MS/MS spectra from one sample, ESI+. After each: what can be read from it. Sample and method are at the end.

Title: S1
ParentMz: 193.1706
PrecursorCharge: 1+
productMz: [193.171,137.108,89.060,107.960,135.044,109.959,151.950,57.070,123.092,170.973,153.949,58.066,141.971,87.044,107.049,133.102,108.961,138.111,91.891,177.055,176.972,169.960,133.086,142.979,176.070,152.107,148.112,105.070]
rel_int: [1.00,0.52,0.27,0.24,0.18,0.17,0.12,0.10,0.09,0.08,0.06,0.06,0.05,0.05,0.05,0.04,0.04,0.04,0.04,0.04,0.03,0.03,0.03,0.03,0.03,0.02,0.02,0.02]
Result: Likely formula C12H20N2 ([M+H]+, ion C12H21N2+). tR 1.8 min.

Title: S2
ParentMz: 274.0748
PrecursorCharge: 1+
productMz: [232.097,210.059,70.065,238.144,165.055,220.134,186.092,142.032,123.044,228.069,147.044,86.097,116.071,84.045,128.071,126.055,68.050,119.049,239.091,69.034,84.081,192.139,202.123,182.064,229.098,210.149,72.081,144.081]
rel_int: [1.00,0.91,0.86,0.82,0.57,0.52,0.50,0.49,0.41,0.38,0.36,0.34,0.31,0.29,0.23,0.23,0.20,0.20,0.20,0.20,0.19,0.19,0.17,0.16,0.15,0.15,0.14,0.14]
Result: Losses from the precursor: CH2O2 to 228.069, CH2O2 + H2O to 210.059, C5H8O4 to 142.032. By mass alone: 144.081 C10H10N+, 128.071 C6H10NO2+, 126.055 C6H8NO2+, 123.044 C7H7O2+, 116.071 C5H10NO2+, 86.097 C5H12N+, 84.081 C5H10N+, 84.045 C4H6NO+, 72.081 C4H10N+, 70.065 C4H8N+, 69.034 C4H5O+, 68.050 C4H6N+. Possible markers: 86.097 (leucine or isoleucine immonium), 84.081 (lysine or pipecolate immonium), 84.045 (glutamate or glutamine fragment). tR 2.4 min.

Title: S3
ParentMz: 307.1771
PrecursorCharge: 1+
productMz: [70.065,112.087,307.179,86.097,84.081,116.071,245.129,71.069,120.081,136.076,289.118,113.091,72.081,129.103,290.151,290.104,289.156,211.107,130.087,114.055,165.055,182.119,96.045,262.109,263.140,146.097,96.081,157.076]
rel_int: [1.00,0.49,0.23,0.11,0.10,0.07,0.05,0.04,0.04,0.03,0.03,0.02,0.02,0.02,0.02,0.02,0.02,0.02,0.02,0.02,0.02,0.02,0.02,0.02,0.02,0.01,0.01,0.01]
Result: Ranked ion formulas (unconfirmed): C15H23N4O3+ 0.85. If C15H23N4O3+: peaks explained: 245.129 C14H17N2O2+, 120.081 C8H10N+, 116.071 C5H10NO2+, 112.087 C5H10N3+, 86.097 C5H12N+, 84.081 C5H10N+, 70.065 C4H8N+. tR 2.2 min.

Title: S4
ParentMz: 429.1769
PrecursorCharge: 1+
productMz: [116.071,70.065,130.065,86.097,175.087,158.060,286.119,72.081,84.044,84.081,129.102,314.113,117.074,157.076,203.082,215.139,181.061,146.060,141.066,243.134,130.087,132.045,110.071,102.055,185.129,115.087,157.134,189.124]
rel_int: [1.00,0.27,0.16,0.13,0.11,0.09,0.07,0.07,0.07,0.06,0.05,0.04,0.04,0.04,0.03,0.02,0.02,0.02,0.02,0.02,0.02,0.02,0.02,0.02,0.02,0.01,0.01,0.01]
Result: Tentative composition C21H25N4O6+. Likely class: Carboxylic acids and derivatives. (p = 0.69). tR 2.1 min.
Peak assignments: 70.065 C4H8N+; 72.081 C4H10N+; 84.044 C4H6NO+; 84.081 C5H10N+; 86.097 C5H12N+; 116.071 C5H10NO2+; 129.102 C6H13N2O+; 130.065 C9H8N+; 158.060 C10H8NO+; 175.087 C10H11N2O+; 286.119 C15H16N3O3+; 314.113 C16H16N3O4+

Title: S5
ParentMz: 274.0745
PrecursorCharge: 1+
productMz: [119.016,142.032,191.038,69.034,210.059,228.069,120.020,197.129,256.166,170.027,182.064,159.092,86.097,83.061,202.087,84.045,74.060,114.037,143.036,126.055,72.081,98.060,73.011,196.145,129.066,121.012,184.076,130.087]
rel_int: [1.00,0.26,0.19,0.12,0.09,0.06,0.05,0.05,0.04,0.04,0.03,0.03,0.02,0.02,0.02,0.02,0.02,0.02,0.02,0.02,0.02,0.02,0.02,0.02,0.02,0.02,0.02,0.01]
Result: Tentative composition C11H16NO5S+. (p = 0.83). tR 2.0 min.
Peak assignments: 69.034 C4H5O+; 119.016 C4H7O2S+; 142.032 C6H8NOS+; 191.038 C7H11O4S+; 210.059 C10H12NO2S+; 228.069 C10H14NO3S+

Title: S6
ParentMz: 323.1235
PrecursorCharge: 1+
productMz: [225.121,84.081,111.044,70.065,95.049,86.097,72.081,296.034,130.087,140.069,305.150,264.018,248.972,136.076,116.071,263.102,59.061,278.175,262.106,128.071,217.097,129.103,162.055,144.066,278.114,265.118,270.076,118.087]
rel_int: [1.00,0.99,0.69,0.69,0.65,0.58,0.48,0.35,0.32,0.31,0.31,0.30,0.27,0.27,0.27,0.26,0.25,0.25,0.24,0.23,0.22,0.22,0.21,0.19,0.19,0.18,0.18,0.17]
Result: Losses from the precursor: C2H4O2 to 263.102. By mass alone: 144.066 C6H10NO3+, 136.076 C8H10NO+, 130.087 C6H12NO2+, 129.103 C6H13N2O+, 128.071 C6H10NO2+, 118.087 C5H12NO2+, 116.071 C5H10NO2+, 111.044 C6H7O2+, 95.049 C6H7O+, 86.097 C5H12N+, 84.081 C5H10N+, 72.081 C4H10N+, 70.065 C4H8N+, 59.061 C2H7N2+. Possible markers: 136.076 (tyrosine immonium), 86.097 (leucine or isoleucine immonium), 84.081 (lysine or pipecolate immonium). tR 2.0 min.

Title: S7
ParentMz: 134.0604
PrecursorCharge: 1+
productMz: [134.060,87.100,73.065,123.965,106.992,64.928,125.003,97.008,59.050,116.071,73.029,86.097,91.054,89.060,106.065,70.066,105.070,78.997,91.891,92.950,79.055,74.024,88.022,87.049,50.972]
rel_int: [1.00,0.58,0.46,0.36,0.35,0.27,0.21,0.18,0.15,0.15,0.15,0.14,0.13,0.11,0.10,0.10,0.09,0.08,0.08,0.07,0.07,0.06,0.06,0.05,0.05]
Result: Tentative composition C8H8NO+. This spectrum alone may not be enough to confirm it. Some main peaks are unassigned, so the spectrum may be mixed. tR 2.0 min.

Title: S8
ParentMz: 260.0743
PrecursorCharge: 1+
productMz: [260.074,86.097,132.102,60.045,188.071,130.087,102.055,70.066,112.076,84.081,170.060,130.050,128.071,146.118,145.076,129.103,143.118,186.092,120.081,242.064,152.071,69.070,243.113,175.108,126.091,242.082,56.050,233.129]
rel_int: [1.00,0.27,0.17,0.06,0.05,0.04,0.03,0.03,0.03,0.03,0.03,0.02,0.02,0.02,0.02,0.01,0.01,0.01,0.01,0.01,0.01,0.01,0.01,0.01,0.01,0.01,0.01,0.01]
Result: Tentative composition C14H14NO2S+. This spectrum alone may not be enough to confirm it. tR 2.1 min.

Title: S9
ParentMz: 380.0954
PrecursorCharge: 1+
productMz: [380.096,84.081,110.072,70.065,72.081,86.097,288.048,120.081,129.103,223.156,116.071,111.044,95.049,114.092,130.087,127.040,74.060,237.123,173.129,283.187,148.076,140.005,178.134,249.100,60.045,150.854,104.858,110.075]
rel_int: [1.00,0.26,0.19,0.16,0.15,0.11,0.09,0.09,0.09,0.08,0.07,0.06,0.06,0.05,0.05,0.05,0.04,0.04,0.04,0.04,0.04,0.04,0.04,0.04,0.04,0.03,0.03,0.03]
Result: By mass alone: 173.129 C8H17N2O2+, 130.087 C6H12NO2+, 129.103 C6H13N2O+, 127.040 C6H7O3+, 120.081 C8H10N+, 116.071 C5H10NO2+, 114.092 C6H12NO+, 111.044 C6H7O2+, 110.072 C5H8N3+, 95.049 C6H7O+, 86.097 C5H12N+, 84.081 C5H10N+, 74.060 C3H8NO+, 72.081 C4H10N+, 70.065 C4H8N+, 60.045 C2H6NO+. Possible markers: 120.081 (phenylalanine immonium), 110.072 (histidine immonium), 86.097 (leucine or isoleucine immonium). tR 1.9 min.

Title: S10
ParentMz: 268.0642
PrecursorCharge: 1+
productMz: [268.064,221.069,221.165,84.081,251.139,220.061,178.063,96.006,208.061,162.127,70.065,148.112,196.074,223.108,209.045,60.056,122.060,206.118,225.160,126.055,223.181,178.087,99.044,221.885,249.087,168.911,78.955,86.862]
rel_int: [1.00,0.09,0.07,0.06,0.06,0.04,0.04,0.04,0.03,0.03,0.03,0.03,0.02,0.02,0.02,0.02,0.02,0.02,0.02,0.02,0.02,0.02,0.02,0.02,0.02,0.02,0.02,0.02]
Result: Losses from the precursor: CH4S to 220.061. By mass alone: 148.112 C10H14N+, 126.055 C6H8NO2+, 122.060 C7H8NO+, 99.044 C5H7O2+, 84.081 C5H10N+, 70.065 C4H8N+. Possible markers: 84.081 (lysine or pipecolate immonium), 70.065 (proline immonium). tR 1.8 min.

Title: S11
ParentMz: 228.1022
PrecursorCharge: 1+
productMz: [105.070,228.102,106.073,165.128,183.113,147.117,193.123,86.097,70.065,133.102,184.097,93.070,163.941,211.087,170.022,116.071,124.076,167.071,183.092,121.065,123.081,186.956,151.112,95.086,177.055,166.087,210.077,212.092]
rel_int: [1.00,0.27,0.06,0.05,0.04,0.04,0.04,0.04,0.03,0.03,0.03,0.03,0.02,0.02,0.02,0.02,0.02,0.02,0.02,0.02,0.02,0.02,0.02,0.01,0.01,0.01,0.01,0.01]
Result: Tentative composition C14H14NO2+. (p = 0.58). tR 1.8 min.
Peak assignments: 105.070 C8H9+; 228.102 precursor

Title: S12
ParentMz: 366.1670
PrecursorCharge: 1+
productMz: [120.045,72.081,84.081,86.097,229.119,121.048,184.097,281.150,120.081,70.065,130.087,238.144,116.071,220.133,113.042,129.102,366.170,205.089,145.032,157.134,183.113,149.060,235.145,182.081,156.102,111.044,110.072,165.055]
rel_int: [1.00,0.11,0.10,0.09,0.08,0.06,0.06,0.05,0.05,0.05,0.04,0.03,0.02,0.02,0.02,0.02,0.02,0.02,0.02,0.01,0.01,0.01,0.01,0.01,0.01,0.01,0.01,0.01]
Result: Tentative composition C17H24N3O6+. (p = 0.51). tR 2.3 min.
Peak assignments: 70.065 C4H8N+; 72.081 C4H10N+; 84.081 C5H10N+; 86.097 C5H12N+; 120.045 C7H6NO+; 120.081 C8H10N+; 184.097 C9H14NO3+; 229.119 C10H17N2O4+; 281.150 C14H21N2O4+; 366.170 precursor

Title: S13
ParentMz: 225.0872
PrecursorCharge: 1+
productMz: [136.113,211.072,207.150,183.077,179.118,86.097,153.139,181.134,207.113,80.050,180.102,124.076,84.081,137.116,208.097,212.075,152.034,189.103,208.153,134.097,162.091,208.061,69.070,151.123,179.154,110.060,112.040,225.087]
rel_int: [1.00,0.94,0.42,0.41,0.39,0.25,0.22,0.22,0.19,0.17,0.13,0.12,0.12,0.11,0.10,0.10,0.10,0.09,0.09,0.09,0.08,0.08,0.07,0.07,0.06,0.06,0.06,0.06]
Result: Composition C10H13N2O4+; not identified further. A better scan would help confirm this. tR 2.2 min.

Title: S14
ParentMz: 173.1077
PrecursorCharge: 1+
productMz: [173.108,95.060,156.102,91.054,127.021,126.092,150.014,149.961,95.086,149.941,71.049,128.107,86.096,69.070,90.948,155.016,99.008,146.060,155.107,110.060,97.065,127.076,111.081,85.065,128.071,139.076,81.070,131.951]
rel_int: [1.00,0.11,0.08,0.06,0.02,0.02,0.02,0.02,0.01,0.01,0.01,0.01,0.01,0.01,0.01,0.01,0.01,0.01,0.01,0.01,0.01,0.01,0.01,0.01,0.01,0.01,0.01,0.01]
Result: Tentative composition C11H13N2+. tR 1.8 min.

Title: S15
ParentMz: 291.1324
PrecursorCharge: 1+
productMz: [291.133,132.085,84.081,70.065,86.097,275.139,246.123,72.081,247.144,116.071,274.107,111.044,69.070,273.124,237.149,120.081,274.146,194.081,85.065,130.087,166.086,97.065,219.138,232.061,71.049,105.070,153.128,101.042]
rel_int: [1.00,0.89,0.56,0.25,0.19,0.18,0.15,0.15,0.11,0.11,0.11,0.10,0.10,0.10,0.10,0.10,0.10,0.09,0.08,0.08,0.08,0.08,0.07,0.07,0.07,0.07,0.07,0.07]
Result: Composition C13H20N2NaO4+; not identified further. Another ion of the same compound would help confirm this. tR 2.2 min.

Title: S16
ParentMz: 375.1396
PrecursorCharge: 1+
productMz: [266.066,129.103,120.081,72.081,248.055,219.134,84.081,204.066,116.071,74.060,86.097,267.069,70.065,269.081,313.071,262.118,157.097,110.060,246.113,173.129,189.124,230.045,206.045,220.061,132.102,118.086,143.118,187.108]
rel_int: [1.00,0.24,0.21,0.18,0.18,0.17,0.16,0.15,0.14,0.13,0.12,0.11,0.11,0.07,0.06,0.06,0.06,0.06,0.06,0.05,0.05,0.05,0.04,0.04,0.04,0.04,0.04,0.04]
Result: Ranked ion formulas (unconfirmed): C15H23N2O9+ 0.71. Top candidate: [M+H]+ of C15H22N2O9. If C15H23N2O9+: peaks explained: 266.066 C12H12NO6+, 248.055 C12H10NO5+, 246.113 C14H16NO3+, 230.045 C12H8NO4+, 219.134 C9H19N2O4+, 206.045 C10H8NO4+, 204.066 C11H10NO3+, 189.124 C8H17N2O3+, 173.129 C8H17N2O2+, 157.097 C7H13N2O2+, 129.103 C6H13N2O+, 120.081 C8H10N+, 116.071 C5H10NO2+, 110.060 C6H8NO+, 86.097 C5H12N+, 84.081 C5H10N+, 74.060 C3H8NO+, 72.081 C4H10N+, 70.065 C4H8N+. tR 1.9 min.

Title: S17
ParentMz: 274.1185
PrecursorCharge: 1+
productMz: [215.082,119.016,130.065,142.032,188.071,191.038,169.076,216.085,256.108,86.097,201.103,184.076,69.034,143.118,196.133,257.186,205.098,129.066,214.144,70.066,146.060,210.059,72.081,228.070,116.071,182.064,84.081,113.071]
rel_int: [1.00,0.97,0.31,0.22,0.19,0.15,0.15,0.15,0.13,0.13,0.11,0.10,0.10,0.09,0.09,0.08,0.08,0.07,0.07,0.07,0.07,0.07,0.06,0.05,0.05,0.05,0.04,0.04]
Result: Likely formula C14H15N3O3 ([M+H]+, ion C14H16N3O3+). (p = 0.82). tR 2.0 min.
Peak assignments: 69.034 C4H5O+; 70.066 C4H8N+; 72.081 C4H10N+; 84.081 C5H10N+; 116.071 C5H10NO2+; 129.066 C5H9N2O2+; 130.065 C9H8N+; 146.060 C9H8NO+; 169.076 C11H9N2+; 184.076 C12H10NO+; 188.071 C11H10NO2+; 201.103 C12H13N2O+; 205.098 C11H13N2O2+; 215.082 C12H11N2O2+; 256.108 C14H14N3O2+

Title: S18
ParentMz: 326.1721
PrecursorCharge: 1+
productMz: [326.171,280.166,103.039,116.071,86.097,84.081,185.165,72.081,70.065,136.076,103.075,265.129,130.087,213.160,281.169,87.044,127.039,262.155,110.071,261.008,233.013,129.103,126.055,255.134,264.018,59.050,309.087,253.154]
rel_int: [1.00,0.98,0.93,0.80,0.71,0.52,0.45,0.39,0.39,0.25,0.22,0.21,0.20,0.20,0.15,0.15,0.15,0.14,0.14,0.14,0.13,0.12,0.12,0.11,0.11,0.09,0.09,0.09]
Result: Losses from the precursor: CH2O2 to 280.166, CH2O2 + H2O to 262.155. Ranked ion formulas (unconfirmed): C15H24N3O5+ 0.78. Top candidate: [M+H]+ of C15H23N3O5. If C15H24N3O5+: assigned ions: 280.166 C14H22N3O3+, 262.155 C14H20N3O2+, 255.134 C12H19N2O4+, 253.154 C13H21N2O3+, 213.160 C11H21N2O2+, 185.165 C10H21N2O+, 136.076 C8H10NO+, 130.087 C6H12NO2+, 129.103 C6H13N2O+, 127.039 C6H7O3+, 126.055 C6H8NO2+, 116.071 C5H10NO2+, 110.071 C5H8N3+, 103.075 C5H11O2+, 103.039 C4H7O3+, 87.044 C4H7O2+, 86.097 C5H12N+, 84.081 C5H10N+, 72.081 C4H10N+, 70.065 C4H8N+, 59.050 C3H7O+. tR 2.1 min.

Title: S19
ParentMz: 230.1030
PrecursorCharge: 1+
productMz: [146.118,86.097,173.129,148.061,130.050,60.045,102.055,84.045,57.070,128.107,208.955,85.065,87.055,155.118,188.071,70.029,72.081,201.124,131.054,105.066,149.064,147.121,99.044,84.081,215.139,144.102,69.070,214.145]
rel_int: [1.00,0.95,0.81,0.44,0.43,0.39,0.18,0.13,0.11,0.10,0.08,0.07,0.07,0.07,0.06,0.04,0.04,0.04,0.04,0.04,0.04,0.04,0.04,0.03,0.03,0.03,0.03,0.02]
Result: Losses from the precursor: C6H10O4 to 84.045. By mass alone: 148.061 C5H10NO4+, 130.050 C5H8NO3+, 128.107 C7H14NO+, 102.055 C4H8NO2+, 87.055 C3H7N2O+, 86.097 C5H12N+, 85.065 C5H9O+, 84.045 C4H6NO+, 60.045 C2H6NO+, 57.070 C4H9+. Possible markers: 86.097 (leucine or isoleucine immonium). tR 1.8 min.

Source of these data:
Organism or sample type: Homo sapiens
Acquired on: Q Exactive
Preparation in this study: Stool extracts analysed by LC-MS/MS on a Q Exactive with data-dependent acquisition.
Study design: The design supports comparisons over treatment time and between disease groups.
Material: feces
Clinical group: ulcerative colitis
Time: week 2
Dataset: Untargeted Metabolomics Samples UCSD
MassIVE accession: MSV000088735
